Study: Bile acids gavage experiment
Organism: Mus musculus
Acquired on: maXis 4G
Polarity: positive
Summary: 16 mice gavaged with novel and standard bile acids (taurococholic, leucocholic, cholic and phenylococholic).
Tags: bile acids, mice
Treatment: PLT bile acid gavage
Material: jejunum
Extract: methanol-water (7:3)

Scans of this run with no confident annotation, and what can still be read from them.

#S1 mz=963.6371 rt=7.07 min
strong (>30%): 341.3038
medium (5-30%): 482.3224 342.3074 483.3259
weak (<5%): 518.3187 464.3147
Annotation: Best ion formula, uncertain: C46H97N2O14P2+.

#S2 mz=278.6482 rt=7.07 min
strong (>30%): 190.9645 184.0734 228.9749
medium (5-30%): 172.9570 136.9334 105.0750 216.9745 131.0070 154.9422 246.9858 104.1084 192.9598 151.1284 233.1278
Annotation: Reads as inorganic or metal-containing ion. A better scan would help confirm this. (p = 0.78)

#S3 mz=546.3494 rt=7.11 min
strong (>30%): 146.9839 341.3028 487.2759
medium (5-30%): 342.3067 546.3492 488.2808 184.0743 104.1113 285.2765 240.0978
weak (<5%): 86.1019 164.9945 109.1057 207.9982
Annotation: Composition C26H54NNaO7P+; not identified further. A better scan would help confirm this.

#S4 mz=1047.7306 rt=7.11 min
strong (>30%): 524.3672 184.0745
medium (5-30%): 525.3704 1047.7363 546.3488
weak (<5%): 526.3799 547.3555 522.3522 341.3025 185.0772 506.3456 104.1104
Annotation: Composition C52H109N2O14P2+; not identified further. Much of the strong signal is not assigned to this ion.

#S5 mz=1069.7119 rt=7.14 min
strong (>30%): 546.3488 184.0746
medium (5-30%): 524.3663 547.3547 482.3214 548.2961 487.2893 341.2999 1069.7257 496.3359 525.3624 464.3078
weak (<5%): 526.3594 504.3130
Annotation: Composition C52H108N2NaO14P2+; not identified further. This ion alone may not settle the call. Much of the strong signal is not assigned to this ion.

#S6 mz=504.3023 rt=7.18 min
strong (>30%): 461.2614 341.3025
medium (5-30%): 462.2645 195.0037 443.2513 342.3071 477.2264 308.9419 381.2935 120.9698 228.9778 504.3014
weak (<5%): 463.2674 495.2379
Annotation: Composition C23H48NNaO7P+; not identified further. A better scan would help confirm this.

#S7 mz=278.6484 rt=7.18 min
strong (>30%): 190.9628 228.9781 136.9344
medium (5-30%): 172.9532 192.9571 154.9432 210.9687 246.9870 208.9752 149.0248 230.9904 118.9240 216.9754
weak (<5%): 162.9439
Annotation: Reads as inorganic or metal-containing ion. (p = 0.80)

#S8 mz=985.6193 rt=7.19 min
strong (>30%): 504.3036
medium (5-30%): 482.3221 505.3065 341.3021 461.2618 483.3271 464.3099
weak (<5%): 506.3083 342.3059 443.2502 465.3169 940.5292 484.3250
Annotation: Best ion formula, uncertain: C46H96N2NaO14P2+.

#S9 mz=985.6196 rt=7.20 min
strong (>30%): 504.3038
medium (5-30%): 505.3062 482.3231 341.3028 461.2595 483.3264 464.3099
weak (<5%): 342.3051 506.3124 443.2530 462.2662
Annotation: Best ion formula, uncertain: C46H96N2NaO14P2+.

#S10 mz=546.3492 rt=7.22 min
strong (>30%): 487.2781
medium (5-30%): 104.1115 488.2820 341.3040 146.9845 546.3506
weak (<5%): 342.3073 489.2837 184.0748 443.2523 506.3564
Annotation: Best ion formula, uncertain: C28H53NO7P+. A better scan would help confirm this.

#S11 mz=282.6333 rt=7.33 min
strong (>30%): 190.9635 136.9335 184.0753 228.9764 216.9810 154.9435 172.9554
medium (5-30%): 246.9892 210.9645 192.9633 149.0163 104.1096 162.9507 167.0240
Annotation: Reads as inorganic or metal-containing ion. A better scan would help confirm this. (p = 0.78)

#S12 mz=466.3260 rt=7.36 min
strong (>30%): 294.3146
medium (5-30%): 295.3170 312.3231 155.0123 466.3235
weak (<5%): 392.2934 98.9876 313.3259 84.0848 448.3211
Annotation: Composition C23H49NO6P+; not identified further. A better scan would help confirm this.

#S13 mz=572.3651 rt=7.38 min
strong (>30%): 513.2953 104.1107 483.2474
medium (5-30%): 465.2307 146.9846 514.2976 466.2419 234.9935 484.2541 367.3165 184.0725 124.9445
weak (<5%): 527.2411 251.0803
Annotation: Best ion formula, uncertain: C28H56NNaO7P+. A better scan would help confirm this. Much of the strong signal is not assigned to this ion.

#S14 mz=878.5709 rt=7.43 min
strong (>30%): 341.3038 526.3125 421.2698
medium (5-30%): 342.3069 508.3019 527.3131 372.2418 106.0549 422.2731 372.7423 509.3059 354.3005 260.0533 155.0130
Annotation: Best ion formula, uncertain: C45H85NO13P+. A better scan would help confirm this.

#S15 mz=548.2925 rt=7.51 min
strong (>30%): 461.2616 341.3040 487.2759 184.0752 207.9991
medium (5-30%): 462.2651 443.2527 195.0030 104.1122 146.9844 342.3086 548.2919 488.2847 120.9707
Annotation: Composition C24H48NNaO9P+; not identified further.

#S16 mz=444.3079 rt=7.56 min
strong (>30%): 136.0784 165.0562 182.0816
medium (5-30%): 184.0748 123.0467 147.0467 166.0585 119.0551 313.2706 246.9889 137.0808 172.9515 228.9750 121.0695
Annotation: Composition C27H42NO4+; not identified further. Much of the strong signal is not assigned to this ion.

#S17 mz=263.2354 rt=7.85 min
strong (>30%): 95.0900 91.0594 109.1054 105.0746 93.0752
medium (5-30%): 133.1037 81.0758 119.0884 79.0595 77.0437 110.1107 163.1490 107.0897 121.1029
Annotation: Best ion formula, uncertain: C18H31O+. Much of the strong signal is not assigned to this ion.

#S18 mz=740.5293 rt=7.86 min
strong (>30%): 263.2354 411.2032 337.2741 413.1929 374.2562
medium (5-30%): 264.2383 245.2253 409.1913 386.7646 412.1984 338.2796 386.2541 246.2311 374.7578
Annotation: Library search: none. Formula: undetermined.

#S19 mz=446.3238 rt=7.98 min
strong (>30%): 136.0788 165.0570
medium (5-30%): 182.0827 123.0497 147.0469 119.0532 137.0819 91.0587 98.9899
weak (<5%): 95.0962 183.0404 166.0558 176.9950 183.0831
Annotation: Composition C27H44NO4+; not identified further. A better scan would help confirm this. Much of the strong signal is not assigned to this ion.

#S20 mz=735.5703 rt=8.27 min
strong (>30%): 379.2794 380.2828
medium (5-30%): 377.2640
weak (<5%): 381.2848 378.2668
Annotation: Best ion formula, uncertain: C42H80NaO8+. A better scan would help confirm this.

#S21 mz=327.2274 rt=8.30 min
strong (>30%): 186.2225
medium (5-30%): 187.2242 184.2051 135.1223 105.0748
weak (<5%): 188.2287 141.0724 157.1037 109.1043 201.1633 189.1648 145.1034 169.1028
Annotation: Best ion formula, uncertain: C20H32NaO2+. A better scan would help confirm this.

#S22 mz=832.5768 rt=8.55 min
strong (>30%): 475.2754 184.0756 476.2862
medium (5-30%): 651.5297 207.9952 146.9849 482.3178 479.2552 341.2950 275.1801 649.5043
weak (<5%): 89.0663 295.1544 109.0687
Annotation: Best ion formula, uncertain: C48H83NO8P+.

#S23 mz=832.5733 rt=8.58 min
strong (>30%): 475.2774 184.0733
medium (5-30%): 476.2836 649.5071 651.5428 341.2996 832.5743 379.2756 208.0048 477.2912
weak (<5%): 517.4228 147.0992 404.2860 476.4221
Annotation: Composition C46H84NNaO8P+; not identified further. This ion alone may not settle the call.

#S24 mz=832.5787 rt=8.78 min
strong (>30%): 832.5833 [C46H84NNaO8P+ (precursor)] 649.5137 773.5111 [C43H75NaO8P+ (loss of C3H9N)] 146.9837 184.0743 475.2792 497.2585
medium (5-30%): 301.2096 650.5221 774.5189 [C43H76NaO8P+•] 775.5162 [C42H75NNaO8P+•] 651.5280 498.2633 474.2982
Annotation: A weak lead: PC 38:4, C46H84NO8P, [M+Na]+. This ion alone may not settle the call. (p = 0.65)

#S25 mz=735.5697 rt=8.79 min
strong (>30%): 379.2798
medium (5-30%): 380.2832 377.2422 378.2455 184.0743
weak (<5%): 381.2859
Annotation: Best ion formula, uncertain: C42H80NaO8+. A better scan would help confirm this.

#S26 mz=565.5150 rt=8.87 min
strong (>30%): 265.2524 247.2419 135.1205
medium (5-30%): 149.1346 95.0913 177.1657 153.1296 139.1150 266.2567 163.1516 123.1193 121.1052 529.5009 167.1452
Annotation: Best ion formula, uncertain: C36H69O4+. A better scan would help confirm this. Much of the strong signal is not assigned to this ion.

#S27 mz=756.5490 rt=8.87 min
strong (>30%): 184.0746 [C5H15NO4P+] 146.9845 [C4H4O4P+]
medium (5-30%): 756.5466 395.2735 697.4768 396.2753 [C22H38NO5+] 573.4815 551.4993 380.2838 574.4880 [C36H64NO4+] 381.2955 379.2798
weak (<5%): 552.5029 698.4749
Annotation: Likely the lipid PC 34:3 (C42H78NO8P, [M+H]+). (p = 0.88)

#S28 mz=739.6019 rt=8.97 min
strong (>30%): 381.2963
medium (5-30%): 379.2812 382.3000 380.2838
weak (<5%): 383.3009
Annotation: Composition C42H84NaO8+; not identified further. A better scan would help confirm this.

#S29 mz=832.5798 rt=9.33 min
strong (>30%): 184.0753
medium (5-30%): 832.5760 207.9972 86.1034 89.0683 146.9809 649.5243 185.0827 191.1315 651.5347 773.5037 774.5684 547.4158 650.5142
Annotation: Best ion formula, uncertain: C48H83NO8P+.
